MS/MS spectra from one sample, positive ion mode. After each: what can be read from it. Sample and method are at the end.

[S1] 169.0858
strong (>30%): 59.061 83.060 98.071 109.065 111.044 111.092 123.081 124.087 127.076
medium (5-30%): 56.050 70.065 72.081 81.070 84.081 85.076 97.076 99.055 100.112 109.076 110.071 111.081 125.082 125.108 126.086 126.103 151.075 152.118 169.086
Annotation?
Losses from the precursor: H2O to 151.075, C2H2O to 127.076, CH2O2 to 123.081, C2H4O2 to 109.065. By mass alone: 127.076 C7H11O2+, 124.087 C6H10N3+, 123.081 C8H11O+, 111.092 C6H11N2+, 111.081 C7H11O+, 111.044 C6H7O2+, 110.071 C5H8N3+, 109.076 C6H9N2+, 109.065 C7H9O+, 99.055 C4H7N2O+, 98.071 C4H8N3+, 97.076 C5H9N2+, 81.070 C6H9+, 59.061 C2H7N2+. Commonly read as 110.071 (histidine immonium), though other structures fit. Retention time: 433 s.

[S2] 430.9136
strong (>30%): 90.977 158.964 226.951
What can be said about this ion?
Probably not a sample metabolite as such: salt cluster ion, C6H6O12Na7+. Estimated probability 0.84. Retention time: 435 s.

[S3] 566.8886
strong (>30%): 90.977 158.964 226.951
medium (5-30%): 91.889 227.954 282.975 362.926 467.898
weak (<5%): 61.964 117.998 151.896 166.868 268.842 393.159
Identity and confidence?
Reads as inorganic or metal-containing ion. Estimated probability 0.80. Retention time: 436 s.

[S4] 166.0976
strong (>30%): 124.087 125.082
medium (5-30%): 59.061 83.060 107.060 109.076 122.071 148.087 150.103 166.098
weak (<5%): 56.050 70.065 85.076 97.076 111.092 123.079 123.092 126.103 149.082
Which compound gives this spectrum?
C8H12N3O+; most likely C8H11N3O as [M+H]+. No structure assigned. Retention time: 439 s.

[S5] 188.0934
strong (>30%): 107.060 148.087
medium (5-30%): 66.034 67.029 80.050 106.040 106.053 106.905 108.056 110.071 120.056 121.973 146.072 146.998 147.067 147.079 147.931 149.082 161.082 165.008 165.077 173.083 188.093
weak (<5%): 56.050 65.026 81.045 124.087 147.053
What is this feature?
Best ion formula, uncertain: C9H10N5+. The call may need more than this one scan. Estimated probability 0.82. Retention time: 441 s.
Annotated peaks: 56.050 C3H6N+; 66.034 C4H4N+; 67.029 C3H3N2+; 80.050 C5H6N+; 81.045 C4H5N2+; 106.040 C5H4N3+ (C4H6N2 lost); 106.053 C6H6N2+•; 107.060 C6H7N2+ (C3H3N3 lost); 108.056 C5H6N3+ (C4H4N2 lost); 110.071 C5H8N3+ (C4H2N2 lost); 120.056 C6H6N3+ (C3H4N2 lost); 146.072 C8H8N3+ (CH2N2 lost); 147.067 C7H7N4+ (C2H3N lost); 147.079 C8H9N3+•; 148.087 C8H10N3+ (CN2 lost); 149.082 C7H9N4+ (C2HN lost); 161.082 C8H9N4+ (HCN lost); 188.093 precursor

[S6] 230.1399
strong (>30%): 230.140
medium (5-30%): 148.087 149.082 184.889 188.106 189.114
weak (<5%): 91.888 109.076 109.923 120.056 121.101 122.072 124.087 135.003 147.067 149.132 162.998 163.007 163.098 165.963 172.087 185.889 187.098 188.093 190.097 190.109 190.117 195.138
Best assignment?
Best ion formula, uncertain: C12H16N5+. A better scan would help confirm this. Estimated probability 0.79. Retention time: 442 s.
Annotated peaks: 109.076 C6H9N2+; 120.056 C6H6N3+; 121.101 C9H13+; 122.072 C6H8N3+; 124.087 C6H10N3+; 147.067 C7H7N4+ (C5H9N lost); 148.087 C8H10N3+ (C4H6N2 lost); 149.082 C7H9N4+ (C5H7N lost); 163.098 C8H11N4+ (C4H5N lost); 172.087 C10H10N3+ (C2H6N2 lost); 187.098 C10H11N4+ (C2H5N lost); 188.093 C9H10N5+ (C3H6 lost); 188.106 C10H12N4+•; 189.114 C10H13N4+ (C2H3N lost); 190.109 C9H12N5+ (C3H4 lost); 230.140 precursor

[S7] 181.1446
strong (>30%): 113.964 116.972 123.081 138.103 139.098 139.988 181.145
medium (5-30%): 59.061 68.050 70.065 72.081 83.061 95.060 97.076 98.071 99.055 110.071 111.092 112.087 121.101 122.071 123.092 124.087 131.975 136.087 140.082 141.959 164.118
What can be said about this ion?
Composition C9H17N4+; not identified further. A better scan would help confirm this. Estimated probability 0.96. Retention time: 444 s.
Annotated peaks: 59.061 C2H7N2+; 68.050 C4H6N+; 70.065 C4H8N+; 72.081 C4H10N+; 83.061 C4H7N2+ (C5H10N2 lost); 95.060 C5H7N2+ (C4H10N2 lost); 97.076 C5H9N2+ (C4H8N2 lost); 98.071 C4H8N3+ (C5H9N lost); 110.071 C5H8N3+ (C4H9N lost); 111.092 C6H11N2+ (C3H6N2 lost); 112.087 C5H10N3+ (C4H7N lost); 122.071 C6H8N3+ (C3H9N lost); 123.092 C7H11N2+ (C2H6N2 lost); 124.087 C6H10N3+ (C3H7N lost); 136.087 C7H10N3+ (C2H7N lost); 138.103 C7H12N3+ (C2H5N lost); 139.098 C6H11N4+ (C3H6 lost); 164.118 C9H14N3+ (NH3 lost); 181.145 precursor

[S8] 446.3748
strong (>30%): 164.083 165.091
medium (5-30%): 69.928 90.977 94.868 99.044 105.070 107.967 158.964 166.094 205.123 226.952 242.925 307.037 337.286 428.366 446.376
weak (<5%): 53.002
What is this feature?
Formula candidates: C27H48N3O2+, score 0.31. By mass alone: 105.070 C8H9+, 99.044 C5H7O2+. Retention time: 444 s.

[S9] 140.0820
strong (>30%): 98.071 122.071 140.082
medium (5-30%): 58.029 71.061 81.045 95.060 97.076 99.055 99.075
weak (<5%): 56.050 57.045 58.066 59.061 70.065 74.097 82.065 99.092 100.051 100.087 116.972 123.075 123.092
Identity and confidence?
C6H10N3O+; most likely C6H9N3O as [M+H]+. No structure assigned. Estimated probability 0.85. Retention time: 446 s.
Annotated peaks: 56.050 C3H6N+ (C3H4N2O lost); 57.045 C2H5N2+ (C4H5NO lost); 58.029 C2H4NO+ (C4H6N2 lost); 59.061 C2H7N2+ (C4H3NO lost); 70.065 C4H8N+ (C2H2N2O lost); 71.061 C3H7N2+ (C3H3NO lost); 81.045 C4H5N2+ (C2H5NO lost); 95.060 C5H7N2+ (CH3NO lost); 97.076 C5H9N2+ (HNCO lost); 98.071 C4H8N3+ (C2H2O lost); 99.055 C4H7N2O+ (C2H3N lost); 100.051 C3H6N3O+ (C3H4 lost); 122.071 C6H8N3+ (H2O lost); 140.082 precursor

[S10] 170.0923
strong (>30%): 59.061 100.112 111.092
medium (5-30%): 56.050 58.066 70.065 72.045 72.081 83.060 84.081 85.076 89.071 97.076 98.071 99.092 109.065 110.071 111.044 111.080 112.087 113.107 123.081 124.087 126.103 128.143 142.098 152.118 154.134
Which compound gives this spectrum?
C7H12N3O2+; most likely C7H11N3O2 as [M+H]+. No structure assigned. Estimated probability 0.79. Retention time: 446 s.
Structure candidates, most likely first: 1-Methyl-L-histidine, Cn1cnc(CC(N)C(=O)O)c1 as [M+H]+ 0.06; 3-methylhistidine, C[n+]1c[nH]cc1CC(N)C(=O)O as [M+H]+ 0.06; 2-(1H-imidazol-5-ylmethylamino)propanoic acid, CC(NCc1cnc[nH]1)C(=O)O as [M+H]+ 0.04; something else 0.84
Annotated peaks: 56.050 C3H6N+; 58.066 C3H8N+; 59.061 C2H7N2+; 70.065 C4H8N+; 72.045 C3H6NO+ (C4H6N2O lost); 72.081 C4H10N+ (C3H2N2O2 lost); 83.060 C4H7N2+ (C3H5NO2 lost); 84.081 C5H10N+ (C2H2N2O2 lost); 85.076 C4H9N2+ (C3H3NO2 lost); 89.071 C3H9N2O+ (C4H3NO lost); 97.076 C5H9N2+ (C2H3NO2 lost); 98.071 C4H8N3+ (C3H4O2 lost); 99.092 C5H11N2+ (C2HNO2 lost); 110.071 C5H8N3+ (C2H4O2 lost); 111.044 C6H7O2+ (CH5N3 lost); 111.092 C6H11N2+ (CHNO2 lost); 112.087 C5H10N3+ (C2H2O2 lost); 124.087 C6H10N3+ (CH2O2 lost); 126.103 C6H12N3+ (CO2 lost); 142.098 C6H12N3O+ (CO lost)

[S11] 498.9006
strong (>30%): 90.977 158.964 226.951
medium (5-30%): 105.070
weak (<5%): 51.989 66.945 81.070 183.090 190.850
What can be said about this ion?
Probably not a sample metabolite as such: salt cluster ion, C7H3O10F6Na6+. Estimated probability 0.96. Retention time: 447 s.

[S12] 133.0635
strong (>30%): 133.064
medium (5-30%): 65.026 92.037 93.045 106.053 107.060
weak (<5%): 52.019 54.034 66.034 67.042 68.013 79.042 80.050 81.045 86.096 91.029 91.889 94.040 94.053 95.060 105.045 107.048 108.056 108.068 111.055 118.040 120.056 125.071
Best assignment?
Losses from the precursor: HCN to 106.053. By mass alone: 120.056 C6H6N3+, 118.040 C6H4N3+, 105.045 C6H5N2+, 93.045 C5H5N2+, 91.029 C5H3N2+, 86.096 C5H12N+, 66.034 C4H4N+. Retention time: 454 s.

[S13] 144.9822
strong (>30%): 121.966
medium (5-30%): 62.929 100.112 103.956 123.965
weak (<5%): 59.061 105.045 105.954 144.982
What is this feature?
Reads as inorganic or metal-containing ion. Estimated probability 0.80. Retention time: 455 s.

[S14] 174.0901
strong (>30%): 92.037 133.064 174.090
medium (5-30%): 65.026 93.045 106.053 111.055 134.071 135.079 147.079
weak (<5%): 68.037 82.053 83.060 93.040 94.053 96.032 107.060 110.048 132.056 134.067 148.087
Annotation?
Losses from the precursor: HCN to 147.079. By mass alone: 134.071 C7H8N3+, 132.056 C7H6N3+. Retention time: 458 s.

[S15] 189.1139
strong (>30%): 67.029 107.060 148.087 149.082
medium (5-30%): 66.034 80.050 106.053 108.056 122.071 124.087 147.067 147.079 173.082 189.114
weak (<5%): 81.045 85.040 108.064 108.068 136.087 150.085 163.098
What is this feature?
Best ion formula, uncertain: C10H13N4+. Estimated probability 0.69. Retention time: 459 s.
Annotated peaks: 66.034 C4H4N+; 67.029 C3H3N2+; 80.050 C5H6N+; 81.045 C4H5N2+; 107.060 C6H7N2+ (C4H6N2 lost); 108.056 C5H6N3+ (C5H7N lost); 122.071 C6H8N3+ (C4H5N lost); 124.087 C6H10N3+ (C4H3N lost); 147.067 C7H7N4+ (C3H6 lost); 148.087 C8H10N3+ (C2H3N lost); 149.082 C7H9N4+ (C3H4 lost); 173.082 C9H9N4+ (CH4 lost); 189.114 precursor

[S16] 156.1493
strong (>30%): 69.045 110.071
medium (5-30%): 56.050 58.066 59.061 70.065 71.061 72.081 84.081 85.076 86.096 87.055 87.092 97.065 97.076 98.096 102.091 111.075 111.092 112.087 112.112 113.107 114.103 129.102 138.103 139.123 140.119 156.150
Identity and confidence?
C8H18N3+; most likely C8H17N3 as [M+H]+. No structure assigned. Estimated probability 0.84. Retention time: 459 s.
Annotated peaks: 56.050 C3H6N+; 58.066 C3H8N+ (C5H10N2 lost); 59.061 C2H7N2+ (C6H11N lost); 69.045 C3H5N2+ (C5H13N lost); 70.065 C4H8N+ (C4H10N2 lost); 71.061 C3H7N2+ (C5H11N lost); 72.081 C4H10N+ (C4H8N2 lost); 84.081 C5H10N+ (C3H8N2 lost); 85.076 C4H9N2+ (C4H9N lost); 86.096 C5H12N+ (C3H6N2 lost); 87.092 C4H11N2+ (C4H7N lost); 97.076 C5H9N2+ (C3H9N lost); 98.096 C6H12N+ (C2H6N2 lost); 111.092 C6H11N2+ (C2H7N lost); 112.087 C5H10N3+ (C3H8 lost); 112.112 C7H14N+ (CH4N2 lost); 113.107 C6H13N2+ (C2H5N lost); 114.103 C5H12N3+ (C3H6 lost); 139.123 C8H15N2+ (NH3 lost); 140.119 C7H14N3+ (CH4 lost); 156.150 precursor

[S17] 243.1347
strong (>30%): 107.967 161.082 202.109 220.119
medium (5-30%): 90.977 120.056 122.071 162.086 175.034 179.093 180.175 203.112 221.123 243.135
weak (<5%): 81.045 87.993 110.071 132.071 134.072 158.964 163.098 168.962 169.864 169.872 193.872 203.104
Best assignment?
Composition C12H15N6+; not identified further. Another ion of the same compound would help confirm this. Much of the strong signal is not assigned to this ion. Retention time: 460 s.

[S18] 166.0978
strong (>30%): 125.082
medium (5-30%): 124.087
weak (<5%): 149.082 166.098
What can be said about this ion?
Best ion formula, uncertain: C8H12N3O+. The call may need more than this one scan. Retention time: 461 s.

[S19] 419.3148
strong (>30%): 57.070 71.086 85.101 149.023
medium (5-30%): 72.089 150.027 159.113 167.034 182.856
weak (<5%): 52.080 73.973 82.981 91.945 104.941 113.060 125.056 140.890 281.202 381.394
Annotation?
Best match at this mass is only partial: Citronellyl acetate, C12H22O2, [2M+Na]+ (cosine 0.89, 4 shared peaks). Formula candidates: C26H43O4+, score 0.69. Top candidate: [M+H]+ of C26H42O4. If C26H43O4+: fragment formulas: 167.034 C8H7O4+, 149.023 C8H5O3+, 113.060 C6H9O2+, 85.101 C6H13+, 71.086 C5H11+, 57.070 C4H9+. Retention time: 461 s.
